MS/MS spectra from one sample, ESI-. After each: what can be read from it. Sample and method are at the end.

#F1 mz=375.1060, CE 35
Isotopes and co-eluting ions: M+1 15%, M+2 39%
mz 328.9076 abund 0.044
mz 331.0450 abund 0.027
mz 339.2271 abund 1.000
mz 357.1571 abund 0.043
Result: Tentative composition C13H24ClO10-. This ion alone may not settle the call. Some main peaks are unassigned, so the spectrum may be mixed. tR 23.4 min.

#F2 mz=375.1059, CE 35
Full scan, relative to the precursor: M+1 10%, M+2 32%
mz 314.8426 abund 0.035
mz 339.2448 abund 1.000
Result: Tentative composition C13H24ClO10-. This ion alone may not settle the call. Some main peaks are unassigned, so the spectrum may be mixed. tR 23.5 min.

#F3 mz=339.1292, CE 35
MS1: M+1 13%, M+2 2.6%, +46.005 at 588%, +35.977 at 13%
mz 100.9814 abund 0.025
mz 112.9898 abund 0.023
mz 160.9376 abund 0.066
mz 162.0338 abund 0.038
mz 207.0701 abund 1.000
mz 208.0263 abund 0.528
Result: Tentative composition C13H23O10-. A better scan would help confirm this. Some main peaks are unassigned, so the spectrum may be mixed. tR 23.5 min.

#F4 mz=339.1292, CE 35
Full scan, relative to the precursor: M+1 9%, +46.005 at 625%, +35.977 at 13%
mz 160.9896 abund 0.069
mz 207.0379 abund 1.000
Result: Tentative composition C13H23O10-. A better scan would help confirm this. Some main peaks are unassigned, so the spectrum may be mixed. tR 23.6 min.

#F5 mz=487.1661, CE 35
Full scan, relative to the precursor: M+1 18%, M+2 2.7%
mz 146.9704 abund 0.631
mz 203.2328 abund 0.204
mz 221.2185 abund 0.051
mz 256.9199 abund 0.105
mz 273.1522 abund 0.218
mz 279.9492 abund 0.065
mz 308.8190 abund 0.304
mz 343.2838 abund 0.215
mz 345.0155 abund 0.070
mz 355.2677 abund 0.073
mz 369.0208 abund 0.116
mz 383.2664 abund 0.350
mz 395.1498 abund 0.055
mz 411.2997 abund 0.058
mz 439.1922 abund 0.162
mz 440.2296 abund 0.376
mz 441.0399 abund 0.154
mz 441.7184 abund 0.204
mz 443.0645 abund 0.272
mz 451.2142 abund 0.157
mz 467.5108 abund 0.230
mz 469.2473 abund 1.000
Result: Tentative composition C18H31O15-. A better scan would help confirm this. Some main peaks are unassigned, so the spectrum may be mixed. tR 23.7 min.

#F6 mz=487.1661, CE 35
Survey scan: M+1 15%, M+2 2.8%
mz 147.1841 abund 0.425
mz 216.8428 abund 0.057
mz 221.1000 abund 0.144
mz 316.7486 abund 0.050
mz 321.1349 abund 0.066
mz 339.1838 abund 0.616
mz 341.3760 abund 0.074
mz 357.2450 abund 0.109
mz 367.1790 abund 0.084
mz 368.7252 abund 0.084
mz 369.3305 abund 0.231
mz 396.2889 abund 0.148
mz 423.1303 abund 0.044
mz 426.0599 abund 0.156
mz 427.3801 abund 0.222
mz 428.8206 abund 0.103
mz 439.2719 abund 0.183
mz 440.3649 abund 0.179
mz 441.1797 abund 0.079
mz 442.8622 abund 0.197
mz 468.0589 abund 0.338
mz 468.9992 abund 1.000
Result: Tentative composition C18H31O15-. A better scan would help confirm this. Some main peaks are unassigned, so the spectrum may be mixed. tR 23.7 min.

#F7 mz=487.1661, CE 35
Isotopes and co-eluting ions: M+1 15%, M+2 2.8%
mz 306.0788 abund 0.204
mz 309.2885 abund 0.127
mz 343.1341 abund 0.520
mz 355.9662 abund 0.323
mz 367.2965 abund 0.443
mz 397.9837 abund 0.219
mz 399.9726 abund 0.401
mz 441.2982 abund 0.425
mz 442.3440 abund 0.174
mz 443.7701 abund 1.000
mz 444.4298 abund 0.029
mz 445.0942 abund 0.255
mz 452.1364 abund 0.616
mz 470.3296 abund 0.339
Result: Tentative composition C18H31O15-. A better scan would help confirm this. Some main peaks are unassigned, so the spectrum may be mixed. tR 23.7 min.

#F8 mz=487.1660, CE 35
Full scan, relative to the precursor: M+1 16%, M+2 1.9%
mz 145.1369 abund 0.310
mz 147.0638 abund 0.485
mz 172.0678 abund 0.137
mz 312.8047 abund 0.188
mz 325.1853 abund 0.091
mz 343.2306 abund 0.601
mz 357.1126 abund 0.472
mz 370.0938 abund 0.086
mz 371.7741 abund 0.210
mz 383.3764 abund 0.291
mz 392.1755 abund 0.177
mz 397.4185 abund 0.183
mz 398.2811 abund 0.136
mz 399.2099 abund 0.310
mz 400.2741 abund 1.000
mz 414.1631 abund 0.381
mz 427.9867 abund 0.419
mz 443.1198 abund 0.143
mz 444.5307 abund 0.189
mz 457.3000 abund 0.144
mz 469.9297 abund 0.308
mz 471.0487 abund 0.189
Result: Tentative composition C18H31O15-. Some main peaks are unassigned, so the spectrum may be mixed. tR 23.7 min.

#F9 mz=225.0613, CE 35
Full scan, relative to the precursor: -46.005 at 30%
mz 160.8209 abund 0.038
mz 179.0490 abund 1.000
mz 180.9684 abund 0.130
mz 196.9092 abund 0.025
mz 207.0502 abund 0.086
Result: Tentative composition C7H13O8-. Some main peaks are unassigned, so the spectrum may be mixed. tR 23.8 min.

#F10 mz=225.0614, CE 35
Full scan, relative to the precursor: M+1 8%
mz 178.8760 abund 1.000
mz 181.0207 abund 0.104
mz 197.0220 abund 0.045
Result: Tentative composition C7H13O8-. Some main peaks are unassigned, so the spectrum may be mixed. tR 23.8 min.

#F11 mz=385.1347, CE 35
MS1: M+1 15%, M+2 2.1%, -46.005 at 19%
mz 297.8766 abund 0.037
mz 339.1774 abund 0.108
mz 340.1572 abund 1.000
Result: Tentative composition C14H25O12-. This ion alone may not settle the call. Some main peaks are unassigned, so the spectrum may be mixed. tR 23.8 min.

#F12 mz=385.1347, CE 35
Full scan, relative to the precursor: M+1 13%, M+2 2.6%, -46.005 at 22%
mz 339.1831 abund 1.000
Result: Tentative composition C14H25O12-. This ion alone may not settle the call. Some main peaks are unassigned, so the spectrum may be mixed. tR 23.9 min.

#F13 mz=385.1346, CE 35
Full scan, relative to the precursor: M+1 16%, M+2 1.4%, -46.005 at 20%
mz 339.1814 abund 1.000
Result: Tentative composition C14H25O12-. This ion alone may not settle the call. Some main peaks are unassigned, so the spectrum may be mixed. tR 23.9 min.

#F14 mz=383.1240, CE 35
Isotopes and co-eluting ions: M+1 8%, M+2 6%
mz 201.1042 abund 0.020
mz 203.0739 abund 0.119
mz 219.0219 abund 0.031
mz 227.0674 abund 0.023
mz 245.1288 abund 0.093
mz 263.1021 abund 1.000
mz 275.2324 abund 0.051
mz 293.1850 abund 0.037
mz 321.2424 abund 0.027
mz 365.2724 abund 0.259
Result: Not annotated. tR 24.0 min.

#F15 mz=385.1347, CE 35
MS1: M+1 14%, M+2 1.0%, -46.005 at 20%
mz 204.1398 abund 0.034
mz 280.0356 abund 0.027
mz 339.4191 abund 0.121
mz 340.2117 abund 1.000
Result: Tentative composition C14H25O12-. This ion alone may not settle the call. Some main peaks are unassigned, so the spectrum may be mixed. tR 24.0 min.

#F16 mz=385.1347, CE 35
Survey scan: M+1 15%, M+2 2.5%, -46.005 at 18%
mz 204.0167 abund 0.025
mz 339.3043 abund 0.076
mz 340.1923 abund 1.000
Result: Tentative composition C14H25O12-. This ion alone may not settle the call. Some main peaks are unassigned, so the spectrum may be mixed. tR 24.0 min.

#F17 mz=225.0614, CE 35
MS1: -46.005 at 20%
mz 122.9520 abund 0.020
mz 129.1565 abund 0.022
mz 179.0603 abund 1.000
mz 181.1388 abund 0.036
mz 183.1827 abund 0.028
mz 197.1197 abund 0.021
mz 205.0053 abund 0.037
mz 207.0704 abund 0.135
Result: Tentative composition C7H13O8-. Some main peaks are unassigned, so the spectrum may be mixed. tR 24.4 min.

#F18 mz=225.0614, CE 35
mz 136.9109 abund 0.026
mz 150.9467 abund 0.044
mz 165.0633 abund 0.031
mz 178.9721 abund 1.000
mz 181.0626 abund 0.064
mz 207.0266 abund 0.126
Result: Tentative composition C7H13O8-. A better scan would help confirm this. Some main peaks are unassigned, so the spectrum may be mixed. The spectrum may be mixed. tR 24.5 min.

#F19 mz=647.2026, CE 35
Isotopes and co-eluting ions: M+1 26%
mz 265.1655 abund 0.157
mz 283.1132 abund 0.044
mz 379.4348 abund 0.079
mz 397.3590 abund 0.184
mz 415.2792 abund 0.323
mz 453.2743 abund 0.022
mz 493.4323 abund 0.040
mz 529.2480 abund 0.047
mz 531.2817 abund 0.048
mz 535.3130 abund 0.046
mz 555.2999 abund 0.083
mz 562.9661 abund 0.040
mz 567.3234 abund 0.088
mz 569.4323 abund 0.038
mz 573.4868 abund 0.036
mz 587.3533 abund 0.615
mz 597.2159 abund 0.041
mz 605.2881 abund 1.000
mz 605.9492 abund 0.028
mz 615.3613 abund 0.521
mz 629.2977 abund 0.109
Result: Main product ions: 283.1132 C21H15O-, 265.1655 C12H25O6-. Tentative composition C24H39O20-. Some main peaks are unassigned, so the spectrum may be mixed. tR 24.7 min.

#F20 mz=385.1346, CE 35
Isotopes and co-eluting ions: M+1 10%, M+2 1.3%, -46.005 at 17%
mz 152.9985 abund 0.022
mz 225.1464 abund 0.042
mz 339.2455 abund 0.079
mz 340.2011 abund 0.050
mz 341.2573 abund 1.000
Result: Tentative composition C14H25O12-. This ion alone may not settle the call. Some main peaks are unassigned, so the spectrum may be mixed. tR 24.8 min.

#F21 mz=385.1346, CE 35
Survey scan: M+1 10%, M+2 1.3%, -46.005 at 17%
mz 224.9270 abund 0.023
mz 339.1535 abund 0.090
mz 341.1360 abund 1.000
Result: Tentative composition C14H25O12-. This ion alone may not settle the call. Some main peaks are unassigned, so the spectrum may be mixed. tR 24.8 min.

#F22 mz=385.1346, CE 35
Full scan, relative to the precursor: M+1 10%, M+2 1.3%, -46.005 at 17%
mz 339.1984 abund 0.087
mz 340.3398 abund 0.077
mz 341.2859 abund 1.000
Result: Tentative composition C14H25O12-. This ion alone may not settle the call. Some main peaks are unassigned, so the spectrum may be mixed. tR 24.8 min.

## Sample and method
Listed for the study as a whole: Petroselinum crispum, blank sample
Mass spectrometer: LTQ-FT (Thermo Fisher Scientific)
Sample metadata: tissue: root; organism: Petroselinum crispum; cultivar: Paramount
Title: LC-MS analysis of parsley
